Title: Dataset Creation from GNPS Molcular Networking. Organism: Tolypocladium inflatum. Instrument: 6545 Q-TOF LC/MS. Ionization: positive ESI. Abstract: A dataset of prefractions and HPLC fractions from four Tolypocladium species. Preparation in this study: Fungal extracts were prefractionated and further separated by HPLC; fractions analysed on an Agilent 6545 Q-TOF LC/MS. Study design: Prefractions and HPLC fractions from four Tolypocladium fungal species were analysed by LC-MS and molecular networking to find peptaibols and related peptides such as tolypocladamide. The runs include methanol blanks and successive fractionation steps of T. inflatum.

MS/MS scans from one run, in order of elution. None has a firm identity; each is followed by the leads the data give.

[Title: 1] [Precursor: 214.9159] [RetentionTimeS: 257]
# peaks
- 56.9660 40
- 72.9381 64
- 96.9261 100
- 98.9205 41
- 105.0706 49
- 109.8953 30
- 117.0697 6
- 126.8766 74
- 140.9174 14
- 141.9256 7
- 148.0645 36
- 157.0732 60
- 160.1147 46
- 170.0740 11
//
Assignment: Reads as inorganic or metal-containing ion.

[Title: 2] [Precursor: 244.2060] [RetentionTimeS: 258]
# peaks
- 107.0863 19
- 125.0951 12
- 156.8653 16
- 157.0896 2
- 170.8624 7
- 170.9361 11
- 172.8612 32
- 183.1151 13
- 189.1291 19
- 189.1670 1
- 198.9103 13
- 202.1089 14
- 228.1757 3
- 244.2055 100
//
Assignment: Composition C17H26N+; not identified further. This scan alone may not settle the call. Some main peaks are unassigned, so the spectrum may be mixed.

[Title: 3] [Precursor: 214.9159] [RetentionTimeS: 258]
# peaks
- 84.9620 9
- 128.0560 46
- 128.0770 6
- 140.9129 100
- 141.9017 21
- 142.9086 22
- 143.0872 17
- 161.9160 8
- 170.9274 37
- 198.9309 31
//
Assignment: Reads as inorganic or metal-containing ion.

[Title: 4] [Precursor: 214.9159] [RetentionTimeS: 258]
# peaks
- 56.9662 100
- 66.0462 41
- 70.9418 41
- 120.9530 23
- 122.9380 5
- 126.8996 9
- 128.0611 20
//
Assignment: Reads as inorganic or metal-containing ion.

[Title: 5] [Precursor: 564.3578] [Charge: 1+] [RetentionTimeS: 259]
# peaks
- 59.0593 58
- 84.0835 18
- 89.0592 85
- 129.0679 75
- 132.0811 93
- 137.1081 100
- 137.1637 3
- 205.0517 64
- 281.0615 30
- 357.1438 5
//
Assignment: Best ion formula, uncertain: C24H54NO13+. This scan alone may not settle the call.

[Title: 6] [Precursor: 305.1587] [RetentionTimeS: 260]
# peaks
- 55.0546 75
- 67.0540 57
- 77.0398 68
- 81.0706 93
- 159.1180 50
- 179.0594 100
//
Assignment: Fragments with one fitting formula: 67.0540 C5H7+, 55.0546 C4H7+.

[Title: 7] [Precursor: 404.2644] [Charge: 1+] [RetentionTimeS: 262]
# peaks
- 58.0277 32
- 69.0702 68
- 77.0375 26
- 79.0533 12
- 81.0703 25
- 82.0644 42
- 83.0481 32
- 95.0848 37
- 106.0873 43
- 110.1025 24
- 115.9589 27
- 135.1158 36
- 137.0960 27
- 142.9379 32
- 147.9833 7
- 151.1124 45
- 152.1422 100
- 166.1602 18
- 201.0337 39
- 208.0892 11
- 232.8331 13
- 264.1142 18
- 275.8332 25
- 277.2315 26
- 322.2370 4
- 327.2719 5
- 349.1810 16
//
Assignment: Best ion formula, uncertain: C20H38NO7+.

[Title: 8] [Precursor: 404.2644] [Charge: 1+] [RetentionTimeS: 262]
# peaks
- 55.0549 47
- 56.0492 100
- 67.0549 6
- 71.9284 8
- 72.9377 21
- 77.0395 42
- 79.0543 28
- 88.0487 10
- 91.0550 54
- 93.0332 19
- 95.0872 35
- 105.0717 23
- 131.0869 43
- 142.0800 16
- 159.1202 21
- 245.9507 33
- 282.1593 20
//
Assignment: Fragments with one fitting formula: 93.0332 C6H5O+, 79.0543 C6H7+, 56.0492 C3H6N+.

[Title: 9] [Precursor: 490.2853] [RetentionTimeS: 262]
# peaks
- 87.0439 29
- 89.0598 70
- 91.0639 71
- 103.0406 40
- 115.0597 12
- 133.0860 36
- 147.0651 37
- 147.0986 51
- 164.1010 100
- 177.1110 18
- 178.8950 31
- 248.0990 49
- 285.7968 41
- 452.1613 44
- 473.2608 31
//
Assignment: Fragments with one fitting formula: 147.0651 C6H11O4+, 133.0860 C6H13O3+, 89.0598 C4H9O2+, 87.0439 C4H7O2+.

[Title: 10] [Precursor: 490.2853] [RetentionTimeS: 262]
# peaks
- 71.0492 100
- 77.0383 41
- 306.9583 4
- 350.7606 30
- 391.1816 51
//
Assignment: Fragments with one fitting formula: 77.0383 C6H5+, 71.0492 C4H7O+. Candidate ion formulas, none certain: C20H44NO12+, score 0.09; C33H36N3O+, score 0.09.

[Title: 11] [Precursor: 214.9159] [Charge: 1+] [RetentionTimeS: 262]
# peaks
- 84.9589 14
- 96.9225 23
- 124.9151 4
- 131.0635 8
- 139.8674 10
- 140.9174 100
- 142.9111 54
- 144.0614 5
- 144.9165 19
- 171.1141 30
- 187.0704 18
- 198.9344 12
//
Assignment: Reads as inorganic or metal-containing ion.

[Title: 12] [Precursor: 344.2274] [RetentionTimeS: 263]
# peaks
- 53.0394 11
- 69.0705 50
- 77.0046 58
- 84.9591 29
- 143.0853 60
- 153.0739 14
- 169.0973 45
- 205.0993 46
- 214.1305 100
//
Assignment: Fragments with one fitting formula: 169.0973 C8H13N2O2+, 143.0853 C11H11+.

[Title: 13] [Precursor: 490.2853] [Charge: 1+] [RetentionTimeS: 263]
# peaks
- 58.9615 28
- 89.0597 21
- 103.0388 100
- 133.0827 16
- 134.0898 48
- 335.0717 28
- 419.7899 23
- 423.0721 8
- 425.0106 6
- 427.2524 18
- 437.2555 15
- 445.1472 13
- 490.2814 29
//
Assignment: Fragments with one fitting formula: 103.0388 C4H7O3+, 89.0597 C4H9O2+.

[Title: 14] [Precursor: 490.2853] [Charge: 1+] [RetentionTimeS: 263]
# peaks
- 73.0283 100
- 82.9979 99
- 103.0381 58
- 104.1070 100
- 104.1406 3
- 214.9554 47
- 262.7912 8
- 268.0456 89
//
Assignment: Fragments with one fitting formula: 104.1070 C5H14NO+, 73.0283 C3H5O2+.

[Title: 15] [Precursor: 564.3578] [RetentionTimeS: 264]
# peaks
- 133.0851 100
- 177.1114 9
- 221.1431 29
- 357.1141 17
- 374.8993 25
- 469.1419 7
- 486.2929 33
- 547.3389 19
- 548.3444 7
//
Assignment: Tentatively dodecaethylene glycol, OCCOCCOCCOCCOCCOCCOCCOCCOCCOCCOCCOCCO (C24H50O13, [M+NH4]+).

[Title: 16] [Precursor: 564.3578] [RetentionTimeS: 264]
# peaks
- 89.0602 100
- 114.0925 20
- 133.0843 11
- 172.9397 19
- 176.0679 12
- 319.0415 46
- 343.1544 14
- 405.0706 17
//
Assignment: Composition C24H54NO13+; not identified further. This scan alone may not settle the call.
